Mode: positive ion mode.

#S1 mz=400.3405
84.0822, 0.063; 85.0285, 1.000 C4H5O2+; 86.0338, 0.052; 93.0705, 0.060 C7H9+; 95.0873, 0.061; 144.1050, 0.225; 145.1038, 0.121; 162.1142, 0.050; 239.2290, 0.053; 400.3458, 0.146 C23H46NO4+ (precursor)
The ion is C23H46NO4+. A better scan would help confirm this. Elutes at 9.4 min.

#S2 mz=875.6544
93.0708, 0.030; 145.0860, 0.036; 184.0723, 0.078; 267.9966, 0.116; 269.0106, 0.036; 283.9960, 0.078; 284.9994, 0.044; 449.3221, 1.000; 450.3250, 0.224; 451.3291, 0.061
Tentative composition C50H92NaO10+. Elutes at 9.4 min.

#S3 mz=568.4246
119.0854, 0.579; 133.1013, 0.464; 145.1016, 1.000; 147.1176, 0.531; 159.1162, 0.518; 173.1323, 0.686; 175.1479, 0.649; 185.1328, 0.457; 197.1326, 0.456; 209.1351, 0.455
Fragments with one fitting formula: 173.1323 C13H17+, 145.1016 C11H13+, 133.1013 C10H13+, 119.0854 C9H11+. Elutes at 9.5 min.

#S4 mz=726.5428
111.0751, 0.063; 184.0737, 1.000; 257.1922, 0.060; 339.2861, 0.124 C21H39O3+; 363.2725, 0.127; 364.3068, 0.071; 366.3029, 0.067; 542.4892, 0.144; 575.5074, 0.065 C37H67O4+; 666.4590, 0.078
Tentative composition C41H77NO7P+. A better scan would help confirm this. Elutes at 9.5 min.

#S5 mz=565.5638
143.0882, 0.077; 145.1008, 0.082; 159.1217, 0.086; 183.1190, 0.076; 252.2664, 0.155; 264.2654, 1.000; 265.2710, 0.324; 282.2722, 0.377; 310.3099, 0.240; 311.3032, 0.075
Tentative composition C36H73N2O2+. Much of the strong signal is not assigned to this ion. Elutes at 9.8 min.

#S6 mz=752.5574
146.9819, 0.097; 161.1291, 0.064; 184.0738, 1.000; 279.2709, 0.065; 361.2676, 0.109; 362.2798, 0.098 C19H41NO3P+; 363.2883, 0.142 C23H39O3+; 364.2901, 0.066; 385.2762, 0.094; 389.3034, 0.100 C25H41O3+
Tentative composition C43H79NO7P+. Elutes at 9.8 min.

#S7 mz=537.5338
97.0997, 0.040 C7H13+; 123.1094, 0.046; 281.2963, 0.139 C18H37N2+; 282.2430, 0.123 C17H32NO2+; 282.2790, 1.000 C18H36NO+; 283.2826, 0.135; 300.2885, 0.065 C18H38NO2+; 319.7822, 0.042; 453.8092, 0.047
[M+H]+ of C34H68N2O2; a weak lead is N-[2-(hexadecanoylamino)ethyl]hexadecanamide, CCCCCCCCCCCCCCCC(=O)NCCNC(=O)CCCCCCCCCCCCCCC or something close to it. Likely class: Fatty Acyls. Elutes at 10.2 min.
Ranked candidates for C34H68N2O2 [M+H]+: N-[2-(hexadecanoylamino)ethyl]hexadecanamide, CCCCCCCCCCCCCCCC(=O)NCCNC(=O)CCCCCCCCCCCCCCC, p=69% | other, p=31%

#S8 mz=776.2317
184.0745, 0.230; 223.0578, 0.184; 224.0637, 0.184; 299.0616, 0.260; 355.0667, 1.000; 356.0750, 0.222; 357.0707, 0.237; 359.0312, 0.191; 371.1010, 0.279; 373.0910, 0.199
Reads as siloxane background ion. Elutes at 10.2 min.

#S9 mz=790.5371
86.0950, 0.065 C5H12N+; 164.0083, 0.169; 175.1265, 0.062; 184.0730, 1.000 C5H15NO4P+; 185.0779, 0.187; 337.2708, 0.062 C21H37O3+; 350.2729, 0.069; 603.5200, 0.083; 603.5390, 0.099 C39H71O4+; 627.5468, 0.062
Tentative composition C45H77NO8P+. Likely class: Glycerophospholipids. Elutes at 10.3 min.

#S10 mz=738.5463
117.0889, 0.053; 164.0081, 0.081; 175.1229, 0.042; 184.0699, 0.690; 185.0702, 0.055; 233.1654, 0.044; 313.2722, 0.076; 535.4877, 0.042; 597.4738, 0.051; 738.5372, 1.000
The ion is C42H77NO7P+. A better scan would help confirm this. Elutes at 10.3 min.

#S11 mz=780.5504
146.9814, 0.320 C2H5NaO4P+; 184.0739, 1.000; 239.2316, 0.088; 369.3205, 0.058; 597.4780, 0.101; 599.4888, 0.176; 600.5027, 0.069; 723.4819, 0.172; 778.5410, 0.067; 780.5560, 0.064 C42H80NNaO8P+ (precursor)
Tentative composition C42H80NNaO8P+. Elutes at 10.7 min.

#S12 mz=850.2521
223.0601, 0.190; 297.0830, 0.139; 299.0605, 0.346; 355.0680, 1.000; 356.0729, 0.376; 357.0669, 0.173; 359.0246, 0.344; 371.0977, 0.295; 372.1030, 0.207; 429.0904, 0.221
Reads as siloxane background ion. Elutes at 10.7 min.

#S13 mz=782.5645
146.9802, 0.376; 184.0728, 1.000 C5H15NO4P+; 185.0740, 0.108; 595.4682, 0.055 C32H68O7P+; 599.4869, 0.148; 600.4938, 0.055; 617.5142, 0.055; 669.5266, 0.057; 724.4891, 0.056 C40H71NO8P+ loss of C4H10; 782.5674, 0.084 C44H81NO8P+ (precursor)
Probably PC 36:4, C44H80NO8P, as [M+H]+. Elutes at 10.9 min.

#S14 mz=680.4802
439.1944, 0.111; 495.2622, 1.000 C30H40O4P+; 496.2627, 0.205; 551.3242, 0.525 C34H48O4P+; 552.3328, 0.160; 607.3920, 0.583 C38H56O4P+ loss of C4H11N; 608.3904, 0.257 C37H55NO4P+ loss of C5H12; 614.4801, 0.114; 663.4555, 0.532 C42H64O4P+ loss of NH3; 664.4620, 0.125
Tentative composition C42H67NO4P+. Likely class: Organic phosphoric acids and derivatives. Elutes at 11.7 min.

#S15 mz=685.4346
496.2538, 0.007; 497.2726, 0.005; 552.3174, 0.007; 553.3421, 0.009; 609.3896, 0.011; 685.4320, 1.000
Tentative composition C42H63NaO4P+. This ion alone may not settle the call. Elutes at 11.7 min.

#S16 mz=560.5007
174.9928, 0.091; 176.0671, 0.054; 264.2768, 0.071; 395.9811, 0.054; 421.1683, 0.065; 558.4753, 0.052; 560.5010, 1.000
Tentative composition C34H67NNaO3+. A better scan would help confirm this. Elutes at 11.9 min.

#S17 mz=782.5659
146.9819, 0.246 C2H5NaO4P+; 157.1135, 0.062; 184.0726, 1.000; 575.5067, 0.076 C37H67O4+; 597.4796, 0.086; 599.5006, 0.115; 721.4787, 0.062; 723.4748, 0.076; 723.5086, 0.117; 782.5653, 0.104 C42H82NNaO8P+ (precursor)
Tentative composition C42H82NNaO8P+. Elutes at 13.0 min.

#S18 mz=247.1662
83.0571, 0.037; 107.0615, 0.328; 124.0867, 1.000; 125.0952, 0.128 C8H13O+; 148.0870, 0.373; 165.1134, 0.058; 189.1143, 0.040; 228.8976, 0.033
Tentative composition C16H23O2+. Elutes at 13.4 min.

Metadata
Organism: Mus musculus
Mass spectrometer: maXis
Study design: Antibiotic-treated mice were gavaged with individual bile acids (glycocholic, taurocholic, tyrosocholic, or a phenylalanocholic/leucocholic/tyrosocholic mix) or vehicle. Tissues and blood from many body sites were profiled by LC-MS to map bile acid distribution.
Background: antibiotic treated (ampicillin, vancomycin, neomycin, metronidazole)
Treatment: gavage of Tyrosocholic acid
Extract: methanol-water (7:3)
Method: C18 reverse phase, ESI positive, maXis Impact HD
Health: healthy
Material: colon
Study: Antibiotic Mice All Tissue
Tags: Antibiotics, Bile Acids, Mice tissue
Accession: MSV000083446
